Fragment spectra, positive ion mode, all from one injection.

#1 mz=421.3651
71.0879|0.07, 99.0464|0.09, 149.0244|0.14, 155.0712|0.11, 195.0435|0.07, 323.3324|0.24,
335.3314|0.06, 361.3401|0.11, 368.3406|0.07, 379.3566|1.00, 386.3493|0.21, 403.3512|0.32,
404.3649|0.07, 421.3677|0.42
Precursor loses C2H2O to 379.3566. Small ions: 155.0712 C8H11O3+. tR 262 s.

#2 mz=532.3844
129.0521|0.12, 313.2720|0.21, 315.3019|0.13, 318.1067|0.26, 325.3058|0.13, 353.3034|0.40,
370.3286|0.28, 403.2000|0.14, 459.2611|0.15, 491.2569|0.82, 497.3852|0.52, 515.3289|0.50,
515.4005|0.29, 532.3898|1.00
No confident match or formula. tR 237 s.

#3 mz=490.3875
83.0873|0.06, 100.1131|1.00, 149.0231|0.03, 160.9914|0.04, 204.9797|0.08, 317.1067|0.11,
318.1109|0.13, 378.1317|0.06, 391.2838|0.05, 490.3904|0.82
Small ions: 100.1131 C6H14N+. Candidate ion formulas, none certain: C30H52NO4+ (33% of fragment height). tR 240 s.

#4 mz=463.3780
97.1026|0.03, 123.1169|0.04 = C9H15+, 125.0597|0.09 = C7H9O2+, 127.0389|0.06 = C6H7O3+, 137.0592|0.06 = C8H9O2+, 167.0694|0.09 = C9H11O3+,
337.3459|0.08 = C23H45O+, 385.3470|0.06 = C27H45O+ loss of C2H6O3, 399.3622|0.03 = C28H47O+ loss of CH2O2 + H2O, 403.3582|0.24 = C27H47O2+ loss of C2H4O2, 427.3598|0.05 = C29H47O2+ loss of 2 H2O, 428.3611|0.07,
445.3706|0.26 = C29H49O3+ loss of H2O, 463.3777|1.00 = C29H51O4+ (precursor)
The ion is C29H51O4+. This scan alone may not settle the call. Estimated probability 0.91. tR 287 s.

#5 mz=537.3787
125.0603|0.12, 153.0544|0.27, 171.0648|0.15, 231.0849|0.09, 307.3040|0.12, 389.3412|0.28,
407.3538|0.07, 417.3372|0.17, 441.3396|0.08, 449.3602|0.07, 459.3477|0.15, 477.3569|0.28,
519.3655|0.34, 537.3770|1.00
Small ions: 125.0603 C7H9O2+. tR 287 s.

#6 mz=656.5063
155.1061|0.02 = C9H15O2+, 383.2433|0.35 = C21H35O6+, 467.3741|0.55 = C28H51O5+, 615.1865|0.05, 616.1821|0.06, 638.1567|0.04,
656.5076|1.00 = C37H70NO8+ (precursor)
Ion formula probably C37H70NO8+. tR 278 s.

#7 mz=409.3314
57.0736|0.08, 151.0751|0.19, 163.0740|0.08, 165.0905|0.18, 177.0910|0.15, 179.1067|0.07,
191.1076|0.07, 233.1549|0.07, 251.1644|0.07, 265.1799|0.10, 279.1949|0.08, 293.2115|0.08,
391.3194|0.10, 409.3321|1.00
Candidate ion formulas, none certain: C25H45O4+ (69% of fragment height). The first would be C25H44O4 as [M+H]+. Under C25H45O4+: fragment formulas: 391.3194 C25H43O3+, 293.2115 C18H29O3+, 279.1949 C17H27O3+, 265.1799 C16H25O3+, 251.1644 C15H23O3+, 191.1076 C12H15O2+, 179.1067 C11H15O2+, 177.0910 C11H13O2+, 165.0905 C10H13O2+, 151.0751 C9H11O2+. tR 292 s.

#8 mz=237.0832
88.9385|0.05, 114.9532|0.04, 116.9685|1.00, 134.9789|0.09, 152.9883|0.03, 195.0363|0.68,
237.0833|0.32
Probably not a sample metabolite as such: calcium adduct ion, CaC8H21O3S+. Estimated probability 0.93. tR 282 s.

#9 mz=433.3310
57.0737|0.07, 71.0878|0.16, 85.1029|0.15, 127.1489|0.08 = C9H19+, 141.1633|0.09 = C10H21+, 149.0234|0.48 = C8H5O3+,
155.0708|0.03 = C8H11O3+, 167.0337|0.05 = C8H7O4+, 167.0689|0.03, 275.1636|0.12 = C17H23O3+, 289.1794|0.08 = C18H25O3+, 293.1730|0.05,
307.1892|0.05 = C18H27O4+, 433.3294|1.00 = C27H45O4+ (precursor)
C27H45O4+; most likely C27H44O4 as [M+H]+. No structure assigned. Likely class: Benzene and substituted derivatives. Estimated probability 0.99. tR 289 s.
Chance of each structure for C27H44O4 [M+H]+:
  2-O-decyl 1-O-nonyl benzene-1,2-dicarboxylate, CCCCCCCCCCOC(=O)c1ccccc1C(=O)OCCCCCCCCC (30%)
  CC(C)CCCCCCCOC(=O)c1ccccc1C(=O)OCCCCCCC(C)C (3%)
  CC(CCCOC(=O)c1ccccc1C(=O)OCCC(C)CC(C)(C)C)CC(C)(C)C (in silico) (3%)
  not listed (64%)

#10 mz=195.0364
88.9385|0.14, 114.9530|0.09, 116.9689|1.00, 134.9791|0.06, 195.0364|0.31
Likely inorganic or metal-containing ion. Estimated probability 0.80. tR 282 s.

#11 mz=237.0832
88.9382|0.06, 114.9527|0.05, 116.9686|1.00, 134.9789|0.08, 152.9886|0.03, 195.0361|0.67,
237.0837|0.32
Probably not a sample metabolite as such: calcium adduct ion, CaC8H21O3S+. Estimated probability 0.93. tR 262 s.

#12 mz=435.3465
125.0606|0.07 = C7H9O2+, 153.0551|0.16 = C8H9O3+, 281.1759|0.06 = C16H25O4+, 295.1895|0.09 = C17H27O4+, 305.2114|0.05 = C19H29O3+, 309.2063|0.08 = C18H29O4+,
323.2220|0.09 = C19H31O4+, 337.2373|0.07 = C20H33O4+ loss of C7H14, 351.2517|0.08 = C21H35O4+ loss of C6H12, 365.2692|0.07 = C22H37O4+ loss of C5H10, 375.3251|0.05 = C25H43O2+ loss of C2H4O2, 379.2844|0.09 = C23H39O4+ loss of C4H8,
417.3379|0.12 = C27H45O3+ loss of H2O, 435.3465|1.00 = C27H47O4+ (precursor)
Ion formula probably C27H47O4+. Estimated probability 0.78. tR 267 s.

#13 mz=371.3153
57.0731|0.06, 71.0900|0.08, 83.0509|0.04, 101.0606|0.18 = C5H9O2+, 111.0448|0.23 = C6H7O2+, 116.9687|0.13,
129.0548|1.00 = C6H9O3+, 147.0657|0.29 = C6H11O4+, 195.0354|0.26, 241.1804|0.21 = C14H25O3+ from *C(=O)CCCCC(=O)OCC(CC)CCCC, 259.1902|0.23 = C14H27O4+ from *OC(=O)CCCCC(=O)OCC(CC)CCCC, 310.9942|0.04,
329.0072|0.06, 371.3165|0.52 = C22H43O4+ (precursor)
[M+H]+ of C22H42O4, probably Di(2-ethylhexyl) adipate, CCCCC(CC)COC(=O)CCCCC(=O)OCC(CC)CCCC. Likely class: Fatty Acyls. Estimated probability 0.74. tR 246 s.
Chance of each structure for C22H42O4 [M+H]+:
  Di(2-ethylhexyl) adipate, CCCCC(CC)COC(=O)CCCCC(=O)OCC(CC)CCCC (74%)
  Dioctyl adipate, CCCCCCCCOC(=O)CCCCC(=O)OCCCCCCCC (5%)
  not listed (21%)

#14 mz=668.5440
197.1530|0.02 = C12H21O2+, 213.1477|0.02 = C12H21O3+, 223.1698|0.02 = C14H23O2+, 243.1591|0.02 = C13H23O4+, 277.2160|0.05 = C18H29O2+, 295.2269|0.05 = C18H31O3+,
321.2783|0.13 = C21H37O2+, 335.2587|0.10 = C21H35O3+, 339.2899|0.21 = C21H39O3+, 353.2699|0.10 = C21H37O4+, 615.4971|0.03 = C39H67O5+ loss of 2 H2O + NH3, 633.5073|0.03 = C39H69O6+ loss of H2O + NH3,
651.5239|0.04 = C39H71O7+ loss of NH3, 668.5459|1.00 = C39H74NO7+ (precursor)
Ion formula probably C39H74NO7+. tR 288 s.

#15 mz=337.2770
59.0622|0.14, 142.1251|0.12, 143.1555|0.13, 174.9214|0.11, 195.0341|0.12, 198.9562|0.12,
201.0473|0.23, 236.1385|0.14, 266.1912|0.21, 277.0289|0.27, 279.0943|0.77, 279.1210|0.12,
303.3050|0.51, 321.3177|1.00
Unknown. tR 267 s.

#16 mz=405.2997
57.0778|0.03, 71.0879|0.11, 85.1012|0.04, 113.1339|0.04, 116.9677|0.19, 127.1466|0.04,
149.0234|1.00 = C8H5O3+, 167.0336|0.24 = C8H7O4+, 195.0350|0.29, 211.1605|0.04, 275.1644|0.04, 279.1635|0.15,
323.2275|0.06, 405.3007|0.51 = C25H41O4+ (precursor)
C25H41O4+; most likely C25H40O4 as [M+H]+. No structure assigned. Likely class: Benzene and substituted derivatives. Estimated probability 0.87. tR 257 s.
Chance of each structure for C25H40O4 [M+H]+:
  2-O-(6-methylheptyl) 1-O-nonyl benzene-1,2-dicarboxylate, CCCCCCCCCOC(=O)c1ccccc1C(=O)OCCCCCC(C)C (10%)
  2-(14-methylhexadecoxycarbonyl)benzoic acid, CCC(C)CCCCCCCCCCCCCOC(=O)c1ccccc1C(=O)O (7%)
  2-O-nonan-2-yl 1-O-octyl benzene-1,2-dicarboxylate, CCCCCCCCOC(=O)c1ccccc1C(=O)OC(C)CCCCCCC (4%)
  2-O-nonyl 1-O-octyl benzene-1,2-dicarboxylate, CCCCCCCCCOC(=O)c1ccccc1C(=O)OCCCCCCCC (4%)
  not listed (75%)

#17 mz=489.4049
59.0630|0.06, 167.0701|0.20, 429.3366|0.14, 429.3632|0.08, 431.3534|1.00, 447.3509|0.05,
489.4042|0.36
Candidate ion formulas, none certain: C30H53N2O3+ (64% of fragment height). tR 274 s.

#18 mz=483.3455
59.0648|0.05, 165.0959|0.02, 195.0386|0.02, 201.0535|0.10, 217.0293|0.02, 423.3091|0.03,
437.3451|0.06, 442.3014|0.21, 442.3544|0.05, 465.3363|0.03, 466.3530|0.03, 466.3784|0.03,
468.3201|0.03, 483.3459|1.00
Ion formula probably C29H48NaO4+. This ion alone may not settle the call. tR 263 s.

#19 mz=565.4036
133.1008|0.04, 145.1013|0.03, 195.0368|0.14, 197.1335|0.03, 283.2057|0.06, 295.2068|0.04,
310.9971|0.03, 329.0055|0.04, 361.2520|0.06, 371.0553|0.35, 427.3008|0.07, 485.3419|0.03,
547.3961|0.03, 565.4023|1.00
Ion formula probably C40H53O2+. tR 258 s.

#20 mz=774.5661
184.0732|0.16 = C5H15NO4P+, 756.5542|0.43 = C42H79NO8P+ loss of H2O, 774.5629|1.00 = C42H81NO9P+ (precursor)
Likely the lipid PC 34:2;O (C42H80NO9P, [M+H]+). Estimated probability 0.75. tR 258 s.

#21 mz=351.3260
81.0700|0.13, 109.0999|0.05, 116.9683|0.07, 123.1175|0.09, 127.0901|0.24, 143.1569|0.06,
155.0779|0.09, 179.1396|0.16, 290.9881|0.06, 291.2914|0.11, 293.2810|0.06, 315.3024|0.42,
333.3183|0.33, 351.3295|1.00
Precursor loses H2O to 333.3183. Small ions: 123.1175 C9H15+, 81.0700 C6H9+. tR 236 s.

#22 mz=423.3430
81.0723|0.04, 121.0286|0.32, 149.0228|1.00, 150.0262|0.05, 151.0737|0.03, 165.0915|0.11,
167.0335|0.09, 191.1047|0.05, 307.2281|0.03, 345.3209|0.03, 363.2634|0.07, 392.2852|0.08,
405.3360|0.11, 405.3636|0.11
Precursor loses H2O to 405.3360. Candidate ion formulas, none certain: C24H48NaO4+ (58% of fragment height). tR 236 s.

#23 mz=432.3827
116.9677|0.06, 150.0923|0.08 = C9H12NO+, 167.0699|0.03, 173.0968|0.04, 176.1071|0.05 = C11H14NO+, 195.0351|0.16,
196.0394|0.07, 237.0849|0.06, 238.0854|0.05, 397.3354|0.05, 399.3474|0.03, 414.3757|1.00 = C28H48NO+ loss of H2O,
415.2598|0.06, 432.3810|0.49 = C28H50NO2+ (precursor)
Ion formula probably C28H50NO2+. Estimated probability 0.86. tR 262 s.
Chance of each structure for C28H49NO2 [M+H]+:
  Cc1c(C)c2c(c(N)c1O)CCC(C)(CCCC(C)CCCC(C)CCCC(C)C)O2 (13%)
  not listed (87%)

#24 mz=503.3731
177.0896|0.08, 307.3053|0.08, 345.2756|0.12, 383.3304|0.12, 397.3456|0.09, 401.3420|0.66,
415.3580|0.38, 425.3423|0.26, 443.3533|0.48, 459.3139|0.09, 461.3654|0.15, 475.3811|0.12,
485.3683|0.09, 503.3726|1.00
Precursor loses CO to 475.3811, C2H2O to 461.3654, C2H4O2 to 443.3533. tR 258 s.

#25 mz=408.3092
71.0882|0.04, 113.1335|0.04 = C8H17+, 149.0236|1.00 = C8H5O3+, 167.0340|0.18 = C8H7O4+, 261.1490|0.04, 279.1599|0.10 = C16H23O4+,
391.2850|0.25 = C24H39O4+ loss of NH3
C24H42NO4+; most likely C24H38O4 as [M+NH4]+. No structure assigned. Likely class: Benzene and substituted derivatives. Estimated probability 0.87. tR 239 s.
Chance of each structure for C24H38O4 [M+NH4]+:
  Bis(2-ethylhexyl) terephthalate, CCCCC(CC)COC(=O)c1ccc(C(=O)OCC(CC)CCCC)cc1 (30%)
  bis(2-ethylhexyl) benzene-1,3-dicarboxylate, CCCCC(CC)COC(=O)c1cccc(C(=O)OCC(CC)CCCC)c1 (9%)
  dioctyl benzene-1,4-dicarboxylate, CCCCCCCCOC(=O)c1ccc(C(=O)OCCCCCCCC)cc1 (6%)
  bis(6-methylheptyl) benzene-1,3-dicarboxylate, CC(C)CCCCCOC(=O)c1cccc(C(=O)OCCCCCC(C)C)c1 (4%)
  dioctyl benzene-1,3-dicarboxylate, CCCCCCCCOC(=O)c1cccc(C(=O)OCCCCCCCC)c1 (4%)
  not listed (47%)

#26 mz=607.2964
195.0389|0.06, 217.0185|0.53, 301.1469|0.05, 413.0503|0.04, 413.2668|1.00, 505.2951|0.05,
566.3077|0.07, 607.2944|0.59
Candidate ion formulas, none certain: C27H48N2O11P+ (74% of fragment height). tR 258 s.

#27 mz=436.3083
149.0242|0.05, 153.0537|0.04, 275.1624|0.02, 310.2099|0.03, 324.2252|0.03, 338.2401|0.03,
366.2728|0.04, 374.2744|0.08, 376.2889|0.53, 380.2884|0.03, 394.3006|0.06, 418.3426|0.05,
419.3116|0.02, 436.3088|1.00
Precursor loses C2H2O to 394.3006, C2H4O2 to 376.2889. tR 267 s.

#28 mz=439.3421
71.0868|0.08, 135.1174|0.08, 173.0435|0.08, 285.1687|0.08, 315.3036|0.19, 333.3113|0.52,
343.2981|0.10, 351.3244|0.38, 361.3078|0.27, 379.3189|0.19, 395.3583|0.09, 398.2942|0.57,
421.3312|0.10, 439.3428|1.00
Ion formula probably C26H47O5+. This scan alone may not settle the call. tR 236 s.

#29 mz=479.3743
151.0726|0.04, 153.0540|0.13 = C8H9O3+, 165.0917|0.05 = C10H13O2+, 265.1813|0.04 = C16H25O3+, 279.1945|0.06 = C17H27O3+, 293.2089|0.06,
307.2266|0.05 = C19H31O3+, 321.2403|0.04, 335.2585|0.04 = C21H35O3+, 391.3222|0.07 = C25H43O3+ loss of C4H8O2, 419.3504|0.42 = C27H47O3+ loss of C2H4O2, 461.3654|0.26 = C29H49O4+ loss of H2O,
462.3666|0.11, 479.3746|1.00 = C29H51O5+ (precursor)
C29H51O5+; most likely C29H50O5 as [M+H]+. No structure assigned. Estimated probability 0.82. tR 246 s.

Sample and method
Organism or sample type: Homo sapiens
Material: white subcutaneous adipose tissue
Method: QTOF positive mode
Dataset: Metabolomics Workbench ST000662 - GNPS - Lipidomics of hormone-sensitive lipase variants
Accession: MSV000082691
